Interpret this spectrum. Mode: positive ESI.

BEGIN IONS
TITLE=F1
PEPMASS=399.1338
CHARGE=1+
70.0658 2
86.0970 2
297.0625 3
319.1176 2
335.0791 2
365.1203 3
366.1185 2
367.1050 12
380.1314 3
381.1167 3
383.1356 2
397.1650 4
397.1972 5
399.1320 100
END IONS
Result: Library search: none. Formula: undetermined. Fragments with one fitting formula: 86.0970 C5H12N+, 70.0658 C4H8N+. Retention 228 s.

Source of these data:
Listed for the study as a whole: Synechococcus, environmental samples
Acquired on: Q Exactive HF-X
Preparation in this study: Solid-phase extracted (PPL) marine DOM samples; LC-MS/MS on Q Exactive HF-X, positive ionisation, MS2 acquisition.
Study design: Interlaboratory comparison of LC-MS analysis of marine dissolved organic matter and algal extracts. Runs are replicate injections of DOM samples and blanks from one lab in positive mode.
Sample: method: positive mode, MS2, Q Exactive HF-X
Title: DOM Interlab-LCMS 2021 - lab 18
Accession: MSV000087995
